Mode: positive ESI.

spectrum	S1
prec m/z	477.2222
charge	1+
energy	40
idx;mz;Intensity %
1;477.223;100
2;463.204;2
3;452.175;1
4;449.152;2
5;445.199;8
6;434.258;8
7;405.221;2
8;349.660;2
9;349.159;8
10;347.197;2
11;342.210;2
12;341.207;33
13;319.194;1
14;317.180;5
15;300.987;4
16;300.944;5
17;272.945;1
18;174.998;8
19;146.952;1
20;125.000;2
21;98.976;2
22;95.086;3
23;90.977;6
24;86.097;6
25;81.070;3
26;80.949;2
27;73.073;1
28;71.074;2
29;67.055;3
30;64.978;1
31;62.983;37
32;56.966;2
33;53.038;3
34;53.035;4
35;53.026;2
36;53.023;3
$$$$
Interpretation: Fragments with one fitting formula: 95.086 C7H11+, 86.097 C5H12N+, 81.070 C6H9+, 67.055 C5H7+, 53.038 C4H5+. No confident formula. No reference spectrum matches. The spectrum may be mixed. RT 8.2 min.

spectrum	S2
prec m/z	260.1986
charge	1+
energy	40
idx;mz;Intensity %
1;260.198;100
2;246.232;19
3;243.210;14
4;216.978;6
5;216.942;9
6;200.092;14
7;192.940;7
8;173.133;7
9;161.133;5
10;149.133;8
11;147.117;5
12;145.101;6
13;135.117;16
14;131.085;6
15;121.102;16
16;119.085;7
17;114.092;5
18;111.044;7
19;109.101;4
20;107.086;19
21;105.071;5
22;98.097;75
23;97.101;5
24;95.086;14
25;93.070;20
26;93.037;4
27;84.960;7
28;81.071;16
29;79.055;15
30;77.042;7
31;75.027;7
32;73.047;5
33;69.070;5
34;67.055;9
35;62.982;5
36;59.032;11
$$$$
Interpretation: Fragments with one fitting formula: 149.133 C11H17+, 135.117 C10H15+, 121.102 C9H13+, 114.092 C6H12NO+, 107.086 C8H11+, 98.097 C6H12N+, 97.101 C7H13+, 95.086 C7H11+, 93.070 C7H9+, 81.071 C6H9+, 79.055 C6H7+, 69.070 C5H9+, 67.055 C5H7+. Tentative formulas, best first: C15H27NNaO+ 0.12. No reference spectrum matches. RT 8.2 min.

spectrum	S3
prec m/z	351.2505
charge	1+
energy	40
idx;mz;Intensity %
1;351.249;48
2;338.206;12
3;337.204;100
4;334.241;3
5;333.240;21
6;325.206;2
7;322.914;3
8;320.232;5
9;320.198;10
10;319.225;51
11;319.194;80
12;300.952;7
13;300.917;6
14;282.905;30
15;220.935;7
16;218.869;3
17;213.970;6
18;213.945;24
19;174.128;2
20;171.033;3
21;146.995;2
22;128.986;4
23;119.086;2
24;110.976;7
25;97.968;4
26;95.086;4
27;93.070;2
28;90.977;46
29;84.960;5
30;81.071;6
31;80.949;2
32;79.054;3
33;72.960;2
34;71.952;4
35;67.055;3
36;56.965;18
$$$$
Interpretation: Precursor loses CH4O to 319.225. Fragments with one fitting formula: 81.071 C6H9+. No confident formula. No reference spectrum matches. The spectrum may be mixed. RT 8.2 min.

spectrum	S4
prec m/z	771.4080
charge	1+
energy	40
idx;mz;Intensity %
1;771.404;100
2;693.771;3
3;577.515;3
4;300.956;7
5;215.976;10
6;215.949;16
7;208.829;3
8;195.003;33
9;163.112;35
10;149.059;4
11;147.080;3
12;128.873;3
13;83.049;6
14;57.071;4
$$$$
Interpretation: Fragments with one fitting formula: 163.112 C11H15O+, 83.049 C5H7O+, 57.071 C4H9+. No confident formula. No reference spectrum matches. RT 8.1 min.

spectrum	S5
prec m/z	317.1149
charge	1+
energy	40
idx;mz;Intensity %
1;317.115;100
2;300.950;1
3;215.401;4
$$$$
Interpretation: Composition C19H18NaO3+; not identified further. This ion alone may not settle the call. RT 8.2 min.

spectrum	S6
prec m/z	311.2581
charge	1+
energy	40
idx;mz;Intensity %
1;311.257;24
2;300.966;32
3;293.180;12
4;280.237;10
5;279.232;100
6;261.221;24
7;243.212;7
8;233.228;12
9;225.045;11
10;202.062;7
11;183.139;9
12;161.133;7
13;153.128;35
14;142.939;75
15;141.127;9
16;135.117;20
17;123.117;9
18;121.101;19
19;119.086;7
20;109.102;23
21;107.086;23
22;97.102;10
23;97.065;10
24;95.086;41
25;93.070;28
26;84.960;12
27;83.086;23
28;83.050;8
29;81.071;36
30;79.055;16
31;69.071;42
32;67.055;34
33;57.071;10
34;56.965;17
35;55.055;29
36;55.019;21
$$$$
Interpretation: Probably FA 18:2;O methyl ester, C19H34O3, as [M+H]+. Confidence 0.77. The spectrum may be mixed. RT 8.2 min.
Peak assignments: 311.257: C19H35O3+ precursor; 279.232: C18H31O2+; 261.221: C18H29O+; 243.212: C18H27+; 233.228: C17H29+; 183.139: C11H19O2+; 161.133: C12H17+; 153.128: C10H17O+; 141.127: C9H17O+; 135.117: C10H15+; 123.117: C9H15+; 121.101: C9H13+; 119.086: C9H11+; 109.102: C8H13+; 107.086: C8H11+; 97.102: C7H13+; 97.065: C6H9O+; 95.086: C7H11+; 93.070: C7H9+; 83.086: C6H11+; 83.050: C5H7O+; 81.071: C6H9+; 79.055: C6H7+; 69.071: C5H9+; 67.055: C5H7+; 57.071: C4H9+; 55.055: C4H7+; 55.019: C3H3O+

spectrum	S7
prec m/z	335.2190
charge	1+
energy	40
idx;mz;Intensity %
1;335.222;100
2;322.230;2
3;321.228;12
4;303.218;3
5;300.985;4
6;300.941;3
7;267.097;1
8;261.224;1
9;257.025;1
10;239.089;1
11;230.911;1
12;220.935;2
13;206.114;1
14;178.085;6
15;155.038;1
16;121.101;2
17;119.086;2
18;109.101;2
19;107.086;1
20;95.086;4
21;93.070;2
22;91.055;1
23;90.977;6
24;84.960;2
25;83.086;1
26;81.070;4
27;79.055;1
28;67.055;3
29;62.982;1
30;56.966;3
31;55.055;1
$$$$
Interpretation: Fragments with one fitting formula: 121.101 C9H13+, 119.086 C9H11+, 109.101 C8H13+, 107.086 C8H11+, 95.086 C7H11+, 93.070 C7H9+, 83.086 C6H11+, 81.070 C6H9+, 79.055 C6H7+, 67.055 C5H7+, 55.055 C4H7+. No confident formula. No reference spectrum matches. RT 8.1 min.

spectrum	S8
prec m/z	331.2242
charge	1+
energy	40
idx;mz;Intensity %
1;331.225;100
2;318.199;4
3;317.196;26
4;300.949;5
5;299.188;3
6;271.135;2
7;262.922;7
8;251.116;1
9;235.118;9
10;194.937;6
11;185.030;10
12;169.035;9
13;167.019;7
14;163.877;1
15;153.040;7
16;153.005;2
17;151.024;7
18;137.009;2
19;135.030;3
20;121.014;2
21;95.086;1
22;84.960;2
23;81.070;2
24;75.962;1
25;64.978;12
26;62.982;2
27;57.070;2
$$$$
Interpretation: Composition C19H32NaO3+; not identified further. This ion alone may not settle the call. RT 8.1 min.

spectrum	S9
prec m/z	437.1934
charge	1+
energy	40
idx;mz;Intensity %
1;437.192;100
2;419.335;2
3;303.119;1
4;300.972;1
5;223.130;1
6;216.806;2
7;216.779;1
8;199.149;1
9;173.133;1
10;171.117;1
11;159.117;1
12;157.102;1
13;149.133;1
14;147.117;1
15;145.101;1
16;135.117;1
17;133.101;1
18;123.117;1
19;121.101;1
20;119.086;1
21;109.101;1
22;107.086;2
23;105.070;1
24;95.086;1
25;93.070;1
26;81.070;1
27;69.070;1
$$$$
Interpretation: Likely formula C24H30O6 ([M+Na]+, ion C24H30NaO6+). Confidence 0.72. RT 8.2 min.
Peak assignments: 437.192: C24H30NaO6+ precursor; 223.130: C11H20NaO3+; 199.149: C15H19+; 173.133: C13H17+; 171.117: C13H15+; 159.117: C12H15+; 157.102: C12H13+; 149.133: C11H17+; 147.117: C11H15+; 145.101: C11H13+; 135.117: C10H15+; 133.101: C10H13+; 123.117: C9H15+; 121.101: C9H13+; 119.086: C9H11+; 109.101: C8H13+; 107.086: C8H11+; 105.070: C8H9+; 95.086: C7H11+; 93.070: C7H9+; 81.070: C6H9+; 69.070: C5H9+

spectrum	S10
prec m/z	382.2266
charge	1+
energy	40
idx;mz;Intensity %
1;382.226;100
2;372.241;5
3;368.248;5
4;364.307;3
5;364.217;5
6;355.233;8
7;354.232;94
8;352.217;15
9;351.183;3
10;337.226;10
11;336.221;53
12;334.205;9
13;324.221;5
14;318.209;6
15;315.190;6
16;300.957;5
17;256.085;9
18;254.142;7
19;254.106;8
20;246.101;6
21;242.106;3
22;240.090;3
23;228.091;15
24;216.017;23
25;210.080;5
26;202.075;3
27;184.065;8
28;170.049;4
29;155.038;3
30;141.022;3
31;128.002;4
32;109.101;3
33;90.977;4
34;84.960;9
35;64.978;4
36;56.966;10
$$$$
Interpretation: Precursor loses CO to 354.232, CH2O to 352.217. Tentative formulas, best first: C17H36NO6S+ 0.13. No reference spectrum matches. RT 8.2 min.

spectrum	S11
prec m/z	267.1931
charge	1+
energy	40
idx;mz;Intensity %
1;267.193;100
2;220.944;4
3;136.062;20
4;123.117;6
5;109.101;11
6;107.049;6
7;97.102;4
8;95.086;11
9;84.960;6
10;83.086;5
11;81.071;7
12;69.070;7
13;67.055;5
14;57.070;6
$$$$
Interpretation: Fragments with one fitting formula: 136.062 C5H6N5+, 97.102 C7H13+, 83.086 C6H11+, 69.070 C5H9+, 67.055 C5H7+, 57.070 C4H9+. Tentative formulas, best first: C12H23N6O+ 0.42. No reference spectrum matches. The spectrum may be mixed. RT 8.2 min.

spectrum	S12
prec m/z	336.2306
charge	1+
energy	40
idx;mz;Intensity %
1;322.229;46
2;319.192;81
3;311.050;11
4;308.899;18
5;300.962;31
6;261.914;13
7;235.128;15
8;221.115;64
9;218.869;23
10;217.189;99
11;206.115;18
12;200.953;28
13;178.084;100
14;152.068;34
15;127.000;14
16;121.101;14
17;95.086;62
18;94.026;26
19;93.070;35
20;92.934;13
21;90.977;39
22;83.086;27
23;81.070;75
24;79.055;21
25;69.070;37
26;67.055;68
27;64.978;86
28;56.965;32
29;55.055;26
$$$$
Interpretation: Fragments with one fitting formula: 121.101 C9H13+, 95.086 C7H11+, 93.070 C7H9+, 83.086 C6H11+, 81.070 C6H9+, 79.055 C6H7+, 69.070 C5H9+, 67.055 C5H7+, 55.055 C4H7+. No confident formula. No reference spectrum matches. RT 8.2 min.

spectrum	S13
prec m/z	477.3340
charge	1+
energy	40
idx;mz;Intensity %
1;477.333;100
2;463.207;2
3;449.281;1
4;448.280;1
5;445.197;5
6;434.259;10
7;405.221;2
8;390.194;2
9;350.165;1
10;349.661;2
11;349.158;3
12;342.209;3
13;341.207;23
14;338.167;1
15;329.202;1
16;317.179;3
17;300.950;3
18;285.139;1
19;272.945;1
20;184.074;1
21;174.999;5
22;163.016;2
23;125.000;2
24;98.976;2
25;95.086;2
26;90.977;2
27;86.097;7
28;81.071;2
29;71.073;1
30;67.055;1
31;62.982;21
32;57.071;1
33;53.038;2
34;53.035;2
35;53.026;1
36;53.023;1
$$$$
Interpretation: Fragments with one fitting formula: 95.086 C7H11+, 86.097 C5H12N+, 81.071 C6H9+, 67.055 C5H7+, 57.071 C4H9+, 53.038 C4H5+. No confident formula. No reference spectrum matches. The spectrum may be mixed. RT 8.2 min.

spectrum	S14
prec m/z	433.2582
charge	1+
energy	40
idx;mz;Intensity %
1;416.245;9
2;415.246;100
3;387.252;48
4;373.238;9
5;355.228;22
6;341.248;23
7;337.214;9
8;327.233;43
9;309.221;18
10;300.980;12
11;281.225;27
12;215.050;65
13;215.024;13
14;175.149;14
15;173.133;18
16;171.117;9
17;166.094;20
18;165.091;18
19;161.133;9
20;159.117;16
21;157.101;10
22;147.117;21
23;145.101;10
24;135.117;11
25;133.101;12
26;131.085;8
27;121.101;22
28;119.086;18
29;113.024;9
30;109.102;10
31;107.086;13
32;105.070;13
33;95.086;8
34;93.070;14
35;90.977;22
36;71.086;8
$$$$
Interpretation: Composition C25H37O6+; not identified further. Confidence 0.91. RT 8.2 min.
Peak assignments: 373.238: C23H33O4+; 355.228: C23H31O3+; 341.248: C23H33O2+; 327.233: C22H31O2+; 309.221: C22H29O+; 175.149: C13H19+; 173.133: C13H17+; 171.117: C13H15+; 165.091: C10H13O2+; 161.133: C12H17+; 159.117: C12H15+; 147.117: C11H15+; 145.101: C11H13+; 135.117: C10H15+; 133.101: C10H13+; 131.085: C10H11+; 121.101: C9H13+; 119.086: C9H11+; 113.024: C5H5O3+; 109.102: C8H13+; 107.086: C8H11+; 105.070: C8H9+; 95.086: C7H11+; 93.070: C7H9+; 71.086: C5H11+

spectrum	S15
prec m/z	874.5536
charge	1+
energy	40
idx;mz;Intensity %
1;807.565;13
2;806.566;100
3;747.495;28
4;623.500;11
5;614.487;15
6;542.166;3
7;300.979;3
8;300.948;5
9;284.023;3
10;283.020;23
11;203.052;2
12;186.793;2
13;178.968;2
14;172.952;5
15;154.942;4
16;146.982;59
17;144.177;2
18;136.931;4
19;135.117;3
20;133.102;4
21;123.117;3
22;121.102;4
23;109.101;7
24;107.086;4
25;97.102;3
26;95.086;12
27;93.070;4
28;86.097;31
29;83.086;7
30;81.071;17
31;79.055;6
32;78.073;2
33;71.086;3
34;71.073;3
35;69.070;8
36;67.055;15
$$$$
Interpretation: Fragments with one fitting formula: 109.101 C8H13+, 95.086 C7H11+, 86.097 C5H12N+, 83.086 C6H11+, 81.071 C6H9+, 79.055 C6H7+, 69.070 C5H9+, 67.055 C5H7+. No confident formula. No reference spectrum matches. RT 8.1 min.

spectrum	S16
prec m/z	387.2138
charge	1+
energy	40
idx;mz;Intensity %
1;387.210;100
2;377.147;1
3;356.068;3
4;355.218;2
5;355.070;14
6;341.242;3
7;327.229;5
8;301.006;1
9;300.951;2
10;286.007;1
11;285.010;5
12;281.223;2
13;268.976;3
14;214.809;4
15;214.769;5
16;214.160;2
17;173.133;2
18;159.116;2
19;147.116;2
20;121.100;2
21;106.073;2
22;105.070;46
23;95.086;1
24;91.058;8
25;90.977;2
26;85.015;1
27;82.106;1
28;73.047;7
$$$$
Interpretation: Likely metal adduct ion. Confidence 0.89. RT 8.1 min.

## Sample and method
Organism or sample type: Triticum aestivum
Instrument: Thermo Q Exactive HF-X Orbitrap
Sample metadata: extract: 80% methanol; strain: Zhoumai 22; material: grain; method: positive polarity, C18; chromatography: Reversed phase; Thermo Hypersil GOLD C18 (100 x 2.1mm, 1.9um); cultivar: ZM22
Study: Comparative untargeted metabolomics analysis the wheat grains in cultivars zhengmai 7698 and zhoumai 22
